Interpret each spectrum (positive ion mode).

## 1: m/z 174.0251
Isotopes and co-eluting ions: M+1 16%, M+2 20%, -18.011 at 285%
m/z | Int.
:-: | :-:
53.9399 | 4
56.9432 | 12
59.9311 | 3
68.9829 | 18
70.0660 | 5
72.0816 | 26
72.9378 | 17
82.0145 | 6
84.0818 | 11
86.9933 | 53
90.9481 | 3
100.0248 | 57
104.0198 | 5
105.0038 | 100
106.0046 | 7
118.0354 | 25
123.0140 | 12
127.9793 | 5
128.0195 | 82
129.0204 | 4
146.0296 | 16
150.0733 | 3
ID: Likely magnesium adduct ion: MgC4H8NO5+. (p = 0.72). It comes off at 1.2 min. CE 60.

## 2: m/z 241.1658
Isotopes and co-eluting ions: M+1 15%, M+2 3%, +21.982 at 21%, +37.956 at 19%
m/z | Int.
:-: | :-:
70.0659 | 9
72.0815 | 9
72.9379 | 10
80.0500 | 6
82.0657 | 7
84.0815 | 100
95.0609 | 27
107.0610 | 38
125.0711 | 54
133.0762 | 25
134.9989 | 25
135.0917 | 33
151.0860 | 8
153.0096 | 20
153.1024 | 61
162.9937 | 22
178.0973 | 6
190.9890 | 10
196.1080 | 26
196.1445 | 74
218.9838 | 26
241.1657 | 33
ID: Losses from the precursor: CH3NO to 196.1445, C2H7N to 196.1080. Low-mass fragments fit 133.0762 C8H9N2+, 125.0711 C6H9N2O+, 107.0610 C6H7N2+, 95.0609 C5H7N2+, 84.0815 C5H10N+, 82.0657 C5H8N+, 80.0500 C5H6N+, 72.0815 C4H10N+, 70.0659 C4H8N+. Possible markers: 84.0815 (lysine or pipecolate immonium). It comes off at 1.4 min. CE 60.

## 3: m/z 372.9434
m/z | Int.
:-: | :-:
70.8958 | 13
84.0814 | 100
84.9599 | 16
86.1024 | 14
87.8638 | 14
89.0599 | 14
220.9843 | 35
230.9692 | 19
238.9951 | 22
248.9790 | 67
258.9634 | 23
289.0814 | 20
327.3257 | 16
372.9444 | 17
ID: Reads as inorganic or metal-containing ion. A better scan would help confirm this. (p = 0.78) The spectrum may be mixed. It comes off at 1.3 min. CE 60.

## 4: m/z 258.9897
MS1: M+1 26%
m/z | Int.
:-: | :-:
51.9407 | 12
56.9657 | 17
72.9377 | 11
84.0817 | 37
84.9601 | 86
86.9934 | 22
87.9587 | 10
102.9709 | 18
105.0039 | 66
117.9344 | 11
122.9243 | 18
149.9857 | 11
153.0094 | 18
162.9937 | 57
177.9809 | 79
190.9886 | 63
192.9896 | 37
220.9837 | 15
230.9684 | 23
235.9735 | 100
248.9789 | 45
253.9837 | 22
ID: Reads as inorganic or metal-containing ion. (p = 0.80). It comes off at 1.3 min. CE 60.

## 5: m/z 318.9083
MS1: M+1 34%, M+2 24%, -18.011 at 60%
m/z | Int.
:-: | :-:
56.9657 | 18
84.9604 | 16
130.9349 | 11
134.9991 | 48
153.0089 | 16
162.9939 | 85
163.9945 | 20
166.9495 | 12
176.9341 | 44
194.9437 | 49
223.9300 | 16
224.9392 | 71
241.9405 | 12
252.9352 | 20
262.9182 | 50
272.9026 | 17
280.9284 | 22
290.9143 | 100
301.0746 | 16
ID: Reads as inorganic or metal-containing ion. (p = 0.80). It comes off at 1.2 min. CE 60.

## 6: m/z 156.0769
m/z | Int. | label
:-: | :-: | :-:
51.9409 | 10 | 
56.0504 | 11 | C3H6N+ (loss of C3H4N2O2)
67.9357 | 26 | 
68.0503 | 5 | C4H6N+ (loss of C2H4N2O2)
68.9435 | 27 | 
72.0816 | 23 | C4H10N+ (loss of C2N2O2)
72.9379 | 6 | 
81.0455 | 6 | C4H5N2+ (loss of C2H5NO2)
82.0532 | 14 | 
83.0610 | 39 | C4H7N2+ (loss of C2H3NO2)
83.9305 | 11 | 
85.0766 | 16 | C4H9N2+ (loss of C2HNO2)
93.0453 | 27 | C5H5N2+ (loss of CH5NO2)
95.0609 | 10 | C5H7N2+ (loss of CH3NO2)
96.9381 | 16 | 
102.9486 | 8 | 
110.0716 | 100 | C5H8N3+ (loss of CH2O2)
114.9484 | 17 | 
118.9430 | 5 | 
119.9511 | 7 | 
132.9589 | 29 | 
156.0769 | 13 | C6H10N3O2+ (precursor)
ID: Ion C6H10N3O2+, likely [M+H]+ of C6H9N3O2; structure open. (p = 0.76) The spectrum may be mixed. It comes off at 1.4 min. CE 60.
Candidates for C6H9N3O2 [M+H]+, with the chance of each: 0.38 histidine, NC(Cc1c[nH]cn1)C(=O)O; 0.04 3-Imidazolyl-alanine, NC(Cc1ncc[nH]1)C(=O)O; 0.58 not listed

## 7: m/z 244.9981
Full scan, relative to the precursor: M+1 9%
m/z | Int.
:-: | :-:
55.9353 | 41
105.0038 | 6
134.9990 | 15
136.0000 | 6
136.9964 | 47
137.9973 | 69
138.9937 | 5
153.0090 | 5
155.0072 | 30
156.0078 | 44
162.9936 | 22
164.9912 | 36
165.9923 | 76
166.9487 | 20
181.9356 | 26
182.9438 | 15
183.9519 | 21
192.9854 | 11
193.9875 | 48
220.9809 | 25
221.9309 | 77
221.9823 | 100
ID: Reads as inorganic or metal-containing ion. A better scan would help confirm this. (p = 0.78). It comes off at 1.2 min. CE 60.

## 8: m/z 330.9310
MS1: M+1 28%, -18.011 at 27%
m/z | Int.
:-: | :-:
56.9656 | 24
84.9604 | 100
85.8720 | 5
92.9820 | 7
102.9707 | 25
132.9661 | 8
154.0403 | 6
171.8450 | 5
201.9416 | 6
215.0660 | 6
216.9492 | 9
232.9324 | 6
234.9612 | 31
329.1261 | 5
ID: Reads as inorganic or metal-containing ion. (p = 0.80). It comes off at 1.3 min. CE 60.

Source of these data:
Source: Rattus norvegicus
Acquired on: Thermo Q Exactive Orbitrap
Time: 2 weeks
Health: CCl4-induced liver fibrosis
Material: feces
Treatment: Rhododendron molle extract
Dose: 0.315 g/kg body weight
Sample: concentration: 0.315g/kg (body weight)
Dataset: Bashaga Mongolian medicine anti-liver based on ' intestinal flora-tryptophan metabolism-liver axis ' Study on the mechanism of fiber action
